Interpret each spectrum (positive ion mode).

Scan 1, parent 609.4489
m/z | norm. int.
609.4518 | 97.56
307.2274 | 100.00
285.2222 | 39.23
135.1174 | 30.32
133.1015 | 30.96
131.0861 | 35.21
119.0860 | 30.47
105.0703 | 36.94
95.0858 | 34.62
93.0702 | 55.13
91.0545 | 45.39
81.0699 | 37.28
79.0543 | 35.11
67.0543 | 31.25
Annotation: Fragments: 307.2274 C19H31O3+, 93.0702 C7H9+. Tentative composition C39H61O5+. Observed at 21.0 min.

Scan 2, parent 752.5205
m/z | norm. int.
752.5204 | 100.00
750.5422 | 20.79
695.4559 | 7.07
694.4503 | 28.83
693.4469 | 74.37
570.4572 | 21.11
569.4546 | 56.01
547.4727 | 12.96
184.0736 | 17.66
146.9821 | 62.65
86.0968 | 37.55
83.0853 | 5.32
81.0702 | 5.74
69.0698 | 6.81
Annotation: Precursor loses C3H9N to 693.4469. Peaks explained: 693.4469 C37H67NaO8P+, 146.9821 C2H5NaO4P+, 86.0968 C5H12N+, 83.0853 C6H11+, 81.0702 C6H9+, 69.0698 C5H9+. Ion C40H76NNaO8P+, likely [M+Na]+ of C40H76NO8P; structure open. Class: Glycerophospholipids. Estimated probability 0.80. Observed at 19.5 min.

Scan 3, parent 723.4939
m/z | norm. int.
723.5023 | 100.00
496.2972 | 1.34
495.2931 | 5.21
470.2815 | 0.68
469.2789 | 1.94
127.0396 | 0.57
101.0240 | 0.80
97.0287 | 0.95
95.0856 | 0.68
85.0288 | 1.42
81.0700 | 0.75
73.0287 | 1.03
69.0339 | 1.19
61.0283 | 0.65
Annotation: Low-mass fragments fit 101.0240 C4H5O3+, 97.0287 C5H5O2+, 95.0856 C7H11+, 85.0288 C4H5O2+, 81.0700 C6H9+, 73.0287 C3H5O2+, 69.0339 C4H5O+, 61.0283 C2H5O2+. No formula scored well. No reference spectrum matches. Observed at 23.1 min.

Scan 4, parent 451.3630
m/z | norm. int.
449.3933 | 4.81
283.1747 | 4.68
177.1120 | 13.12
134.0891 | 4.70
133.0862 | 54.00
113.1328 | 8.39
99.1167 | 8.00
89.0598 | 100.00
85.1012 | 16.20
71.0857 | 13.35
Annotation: Assigned ions: 113.1328 C8H17+, 99.1167 C7H15+, 85.1012 C6H13+, 71.0857 C5H11+. Tentatively Hexaethylene glycol monododecyl ether, CCCCCCCCCCCCOCCOCCOCCOCCOCCOCCO or a related isomer (C24H50O7, [M+H]+). Class: Organooxygen compounds. Estimated probability 0.55. Observed at 19.9 min.
Candidates for C24H50O7 [M+H]+, with the chance of each: 55% Hexaethylene glycol monododecyl ether, CCCCCCCCCCCCOCCOCCOCCOCCOCCOCCO; 45% not listed

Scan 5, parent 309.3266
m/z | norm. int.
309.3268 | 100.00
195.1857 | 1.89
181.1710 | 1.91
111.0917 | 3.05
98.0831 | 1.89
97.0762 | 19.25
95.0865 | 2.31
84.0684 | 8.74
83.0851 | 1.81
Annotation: Peaks explained: 111.0917 C6H11N2+, 97.0762 C5H9N2+. Tentatively 2-heptadecyl-4,5-dihydro-1H-imidazole, CCCCCCCCCCCCCCCCCC1=NCCN1 or a related isomer (C20H40N2, [M+H]+). Estimated probability 0.68. Observed at 17.3 min.
Candidates for C20H40N2 [M+H]+, with the chance of each: 68% 2-heptadecyl-4,5-dihydro-1H-imidazole, CCCCCCCCCCCCCCCCCC1=NCCN1; 4% 2-heptadecan-2-yl-4,5-dihydro-1H-imidazole, CCCCCCCCCCCCCCCC(C)C1=NCCN1; 4% 2-(15-methylhexadecyl)-4,5-dihydro-1H-imidazole, CC(C)CCCCCCCCCCCCCCC1=NCCN1; 24% not listed

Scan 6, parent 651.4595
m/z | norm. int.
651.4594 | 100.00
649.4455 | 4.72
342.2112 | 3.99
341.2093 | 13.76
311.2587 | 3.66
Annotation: Main product ions: 341.2093 C15H34O6P+, 311.2587 C19H35O3+. Tentative composition C34H68O9P+. Observed at 21.5 min.

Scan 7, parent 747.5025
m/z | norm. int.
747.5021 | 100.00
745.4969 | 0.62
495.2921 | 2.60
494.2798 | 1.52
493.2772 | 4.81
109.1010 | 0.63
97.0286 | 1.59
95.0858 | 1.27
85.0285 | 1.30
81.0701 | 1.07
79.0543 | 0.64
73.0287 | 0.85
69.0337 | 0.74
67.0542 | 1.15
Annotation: Low-mass fragments fit 97.0286 C5H5O2+, 95.0858 C7H11+, 85.0285 C4H5O2+, 81.0701 C6H9+, 79.0543 C6H7+, 73.0287 C3H5O2+, 69.0337 C4H5O+, 67.0542 C5H7+. Tentative formulas, best first: C41H72NaO10+ (score 0.36, explains 89%); C38H71N2O12+ (score 0.09, explains 89%). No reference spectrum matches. Observed at 22.3 min.

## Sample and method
Source: Pseudo-nitzschia multistriata
Mass spectrometer: Bruker Daltonics maXis series
Preparation in this study: Cells filtered, lyophilized, sequentially extracted with dichloromethane, dichloromethane:methanol 1:1 and methanol; C18 UPLC, water/acetonitrile with formic acid, positive ESI, Bruker maXis QToF data-dependent MS/MS.
Study design: The marine diatom Pseudo-nitzschia multistriata was studied during sexual reproduction. Vegetative monocultures of two opposite mating types were compared with mixed cultures (cross) at three harvest times. Cell extracts were profiled by untargeted LC-MS/MS.
Run details: medium: artificial sea water; material: cell pellet endo-metabolites
Project: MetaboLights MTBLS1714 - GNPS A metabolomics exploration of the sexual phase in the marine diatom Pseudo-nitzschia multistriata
